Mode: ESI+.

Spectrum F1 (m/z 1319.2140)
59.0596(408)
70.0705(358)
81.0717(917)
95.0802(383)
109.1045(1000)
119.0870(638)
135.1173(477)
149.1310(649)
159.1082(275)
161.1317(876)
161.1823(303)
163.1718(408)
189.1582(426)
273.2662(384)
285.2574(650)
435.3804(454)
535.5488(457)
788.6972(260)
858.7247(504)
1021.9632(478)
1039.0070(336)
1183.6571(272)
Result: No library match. No confident formula. Small ions: 161.1317 C12H17+, 135.1173 C10H15+, 59.0596 C2H7N2+. tR 12.3 min.

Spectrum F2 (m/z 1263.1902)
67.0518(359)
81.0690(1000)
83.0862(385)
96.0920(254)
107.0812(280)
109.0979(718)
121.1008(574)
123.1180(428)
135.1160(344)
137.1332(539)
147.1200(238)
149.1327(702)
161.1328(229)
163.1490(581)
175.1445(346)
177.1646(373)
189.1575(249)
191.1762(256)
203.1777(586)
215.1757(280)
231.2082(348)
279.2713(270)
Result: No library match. No confident formula. Small ions: 161.1328 C12H17+, 149.1327 C11H17+, 137.1332 C10H17+, 135.1160 C10H15+, 121.1008 C9H13+, 107.0812 C3H11N2O2+, 83.0862 C6H11+, 81.0690 C6H9+. tR 12.1 min.

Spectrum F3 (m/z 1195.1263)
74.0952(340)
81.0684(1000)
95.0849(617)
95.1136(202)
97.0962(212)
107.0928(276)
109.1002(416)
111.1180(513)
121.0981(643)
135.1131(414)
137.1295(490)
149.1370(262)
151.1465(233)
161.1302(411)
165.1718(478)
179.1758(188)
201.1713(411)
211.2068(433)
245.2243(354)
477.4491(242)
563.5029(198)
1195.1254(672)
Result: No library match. No confident formula. Small ions: 109.1002 C8H13+, 95.0849 C7H11+, 74.0952 C4H12N+. tR 12.1 min.

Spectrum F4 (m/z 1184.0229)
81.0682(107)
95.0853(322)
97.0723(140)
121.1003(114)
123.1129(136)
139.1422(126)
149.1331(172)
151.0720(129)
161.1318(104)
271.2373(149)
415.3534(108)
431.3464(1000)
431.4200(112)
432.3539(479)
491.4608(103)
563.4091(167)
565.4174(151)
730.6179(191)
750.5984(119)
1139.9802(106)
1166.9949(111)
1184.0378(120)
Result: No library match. No confident formula. Neutral losses: NH3 to 1166.9949. Small ions: 161.1318 C12H17+, 149.1331 C11H17+, 121.1003 C9H13+, 95.0853 C7H11+. tR 12.2 min.

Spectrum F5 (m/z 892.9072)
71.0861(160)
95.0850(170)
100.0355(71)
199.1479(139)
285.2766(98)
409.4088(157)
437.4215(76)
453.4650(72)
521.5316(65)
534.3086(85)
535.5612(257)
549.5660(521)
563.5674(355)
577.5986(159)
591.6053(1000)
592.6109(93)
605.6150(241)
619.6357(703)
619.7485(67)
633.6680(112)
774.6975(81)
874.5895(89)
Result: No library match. No confident formula. Small ions: 95.0850 C7H11+, 71.0861 C5H11+. tR 12.2 min.

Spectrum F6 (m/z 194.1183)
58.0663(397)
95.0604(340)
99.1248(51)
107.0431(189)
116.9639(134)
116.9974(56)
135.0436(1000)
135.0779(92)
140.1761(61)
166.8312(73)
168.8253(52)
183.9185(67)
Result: Ion formula C11H16NO2+; adduct and structure open. tR 12.7 min.

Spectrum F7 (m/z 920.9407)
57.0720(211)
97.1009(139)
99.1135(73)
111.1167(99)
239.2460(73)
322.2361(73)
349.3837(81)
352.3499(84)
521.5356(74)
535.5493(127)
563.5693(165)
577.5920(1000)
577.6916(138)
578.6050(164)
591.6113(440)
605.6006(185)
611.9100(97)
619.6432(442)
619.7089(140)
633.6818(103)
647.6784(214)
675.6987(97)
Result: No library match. No confident formula. Small ions: 111.1167 C8H15+, 97.1009 C7H13+. tR 12.2 min.

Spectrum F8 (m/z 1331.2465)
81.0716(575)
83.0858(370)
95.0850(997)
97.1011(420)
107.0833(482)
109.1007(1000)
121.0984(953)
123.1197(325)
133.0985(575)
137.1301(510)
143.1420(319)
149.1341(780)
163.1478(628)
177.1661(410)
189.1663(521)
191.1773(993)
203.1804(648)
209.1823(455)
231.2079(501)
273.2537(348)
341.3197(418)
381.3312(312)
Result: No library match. No confident formula. Small ions: 163.1478 C12H19+, 109.1007 C8H13+, 97.1011 C7H13+, 95.0850 C7H11+, 83.0858 C6H11+. tR 12.2 min.

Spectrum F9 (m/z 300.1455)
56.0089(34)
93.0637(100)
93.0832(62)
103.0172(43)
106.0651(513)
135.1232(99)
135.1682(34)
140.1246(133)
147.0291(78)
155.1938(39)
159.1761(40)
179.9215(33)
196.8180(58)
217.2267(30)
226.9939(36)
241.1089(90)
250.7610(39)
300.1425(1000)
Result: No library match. No confident formula. Small ions: 106.0651 C7H8N+. tR 13.5 min.

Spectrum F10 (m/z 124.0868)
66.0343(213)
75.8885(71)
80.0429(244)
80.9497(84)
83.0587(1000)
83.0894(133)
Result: Best ion formula, uncertain: C6H10N3+. A better scan would help confirm this. Much of the strong signal is not assigned to this ion. tR 12.7 min.

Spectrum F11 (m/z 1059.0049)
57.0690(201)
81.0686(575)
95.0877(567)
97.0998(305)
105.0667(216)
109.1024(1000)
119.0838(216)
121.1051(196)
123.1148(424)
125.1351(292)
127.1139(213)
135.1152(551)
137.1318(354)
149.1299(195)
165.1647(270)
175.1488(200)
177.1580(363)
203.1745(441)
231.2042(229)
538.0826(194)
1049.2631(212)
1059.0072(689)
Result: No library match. No confident formula. Small ions: 137.1318 C10H17+, 57.0690 C4H9+. tR 11.7 min.

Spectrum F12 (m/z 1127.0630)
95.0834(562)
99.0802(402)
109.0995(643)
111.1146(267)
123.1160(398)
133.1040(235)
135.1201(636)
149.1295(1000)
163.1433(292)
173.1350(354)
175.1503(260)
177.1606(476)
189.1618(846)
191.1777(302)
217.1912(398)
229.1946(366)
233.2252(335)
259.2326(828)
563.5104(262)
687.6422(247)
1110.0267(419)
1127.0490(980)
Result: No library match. No confident formula. Small ions: 163.1433 C7H19N2O2+, 123.1160 C9H15+. tR 12.0 min.

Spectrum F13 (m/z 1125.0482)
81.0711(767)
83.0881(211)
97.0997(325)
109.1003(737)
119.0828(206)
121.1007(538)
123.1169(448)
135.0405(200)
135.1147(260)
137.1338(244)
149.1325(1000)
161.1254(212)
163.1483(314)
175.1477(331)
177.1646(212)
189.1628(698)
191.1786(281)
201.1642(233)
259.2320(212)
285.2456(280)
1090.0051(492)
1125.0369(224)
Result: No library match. No confident formula. Neutral losses: H2O + NH3 to 1090.0051. Small ions: 163.1483 C12H19+, 149.1325 C11H17+, 123.1169 C9H15+, 121.1007 C9H13+, 109.1003 C8H13+. tR 11.9 min.

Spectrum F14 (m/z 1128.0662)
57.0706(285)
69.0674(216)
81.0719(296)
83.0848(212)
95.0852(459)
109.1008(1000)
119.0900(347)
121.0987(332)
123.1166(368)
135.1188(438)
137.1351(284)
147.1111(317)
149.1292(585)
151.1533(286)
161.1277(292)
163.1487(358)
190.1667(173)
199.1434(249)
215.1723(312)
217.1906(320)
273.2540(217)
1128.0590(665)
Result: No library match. No confident formula. Small ions: 163.1487 C12H19+, 123.1166 C9H15+, 109.1008 C8H13+, 95.0852 C7H11+, 83.0848 C6H11+, 57.0706 C4H9+. tR 12.0 min.

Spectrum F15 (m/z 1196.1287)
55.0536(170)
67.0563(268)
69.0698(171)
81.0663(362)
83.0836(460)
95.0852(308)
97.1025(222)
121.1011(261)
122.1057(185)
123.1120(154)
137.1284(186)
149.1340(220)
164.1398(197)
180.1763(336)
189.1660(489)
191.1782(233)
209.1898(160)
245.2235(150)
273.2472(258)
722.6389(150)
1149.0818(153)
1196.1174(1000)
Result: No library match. No confident formula. Small ions: 121.1011 C9H13+, 95.0852 C7H11+, 69.0698 C5H9+, 55.0536 C4H7+. tR 12.1 min.

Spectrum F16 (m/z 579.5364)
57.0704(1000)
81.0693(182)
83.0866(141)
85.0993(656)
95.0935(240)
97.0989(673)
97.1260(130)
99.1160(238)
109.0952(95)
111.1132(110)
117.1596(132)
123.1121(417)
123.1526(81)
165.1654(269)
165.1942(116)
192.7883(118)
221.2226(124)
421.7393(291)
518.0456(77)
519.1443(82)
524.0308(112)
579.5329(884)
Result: Best ion formula, uncertain: C37H71O4+. Much of the strong signal is not assigned to this ion. tR 11.7 min.

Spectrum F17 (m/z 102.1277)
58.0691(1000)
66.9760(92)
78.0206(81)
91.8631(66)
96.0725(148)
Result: Ion formula C6H16N+; adduct and structure open. Much of the strong signal is not assigned to this ion. tR 13.4 min.

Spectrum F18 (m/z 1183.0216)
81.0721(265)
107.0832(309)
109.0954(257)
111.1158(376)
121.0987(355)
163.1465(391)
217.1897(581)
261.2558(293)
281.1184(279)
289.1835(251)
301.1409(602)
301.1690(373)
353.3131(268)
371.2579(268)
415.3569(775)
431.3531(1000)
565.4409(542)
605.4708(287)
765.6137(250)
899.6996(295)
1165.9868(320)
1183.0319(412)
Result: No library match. No confident formula. Neutral losses: NH3 to 1165.9868. Small ions: 111.1158 C8H15+. tR 12.2 min.

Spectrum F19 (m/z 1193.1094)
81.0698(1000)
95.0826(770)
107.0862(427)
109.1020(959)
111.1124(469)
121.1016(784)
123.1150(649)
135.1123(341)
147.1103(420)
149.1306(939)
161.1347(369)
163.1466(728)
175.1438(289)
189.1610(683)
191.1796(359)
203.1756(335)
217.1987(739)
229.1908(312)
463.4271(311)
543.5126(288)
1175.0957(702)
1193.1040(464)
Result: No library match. No confident formula. Neutral losses: H2O to 1175.0957. Small ions: 135.1123 C5H15N2O2+, 121.1016 C9H13+, 109.1020 C8H13+, 107.0862 C8H11+, 81.0698 C6H9+. tR 12.0 min.

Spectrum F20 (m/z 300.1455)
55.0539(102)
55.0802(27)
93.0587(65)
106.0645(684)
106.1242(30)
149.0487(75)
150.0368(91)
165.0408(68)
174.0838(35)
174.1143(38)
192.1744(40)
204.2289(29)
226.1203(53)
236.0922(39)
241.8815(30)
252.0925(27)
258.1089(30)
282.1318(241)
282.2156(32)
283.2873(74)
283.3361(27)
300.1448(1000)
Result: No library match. Ranked ion formulas (unconfirmed): C14H22NO6+ 0.86. The first would be C14H21NO6 as [M+H]+. Assuming C14H22NO6+: fragment formulas: 282.1318 C14H20NO5+, 236.0922 C12H14NO4+, 106.0645 C7H8N+, 55.0539 C4H7+. tR 12.2 min.

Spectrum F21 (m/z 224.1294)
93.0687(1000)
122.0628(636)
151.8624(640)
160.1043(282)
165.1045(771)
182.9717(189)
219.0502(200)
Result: Best ion formula, uncertain: C12H18NO3+. A better scan would help confirm this. Much of the strong signal is not assigned to this ion. tR 13.6 min.

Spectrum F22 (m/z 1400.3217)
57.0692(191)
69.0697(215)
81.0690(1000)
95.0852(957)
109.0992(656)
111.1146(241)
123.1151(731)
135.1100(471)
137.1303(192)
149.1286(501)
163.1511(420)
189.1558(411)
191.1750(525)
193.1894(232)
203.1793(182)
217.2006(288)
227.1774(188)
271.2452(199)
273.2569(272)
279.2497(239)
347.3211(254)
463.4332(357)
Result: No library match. No confident formula. Small ions: 95.0852 C7H11+, 81.0690 C6H9+, 69.0697 C5H9+, 57.0692 C4H9+. tR 12.3 min.

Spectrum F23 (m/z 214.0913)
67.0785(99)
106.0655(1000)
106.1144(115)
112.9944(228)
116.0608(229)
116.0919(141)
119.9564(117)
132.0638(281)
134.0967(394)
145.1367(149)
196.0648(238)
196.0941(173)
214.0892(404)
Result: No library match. No confident formula. Small ions: 134.0967 C9H12N+, 106.0655 C7H8N+. tR 13.5 min.

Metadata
Source: Canis lupus familiaris
Sample: method: LC-QTOF CSH column, positive mode, MS/MS; material: colon contents (pooled)
Title: Metabolomics Workbench ST000328 - GNPS - Primary metabolites at different points along dog gastrointestinal tract (CSH chromatography)
Tags: Metabolomics Workbench, ST000328, Metabolomics
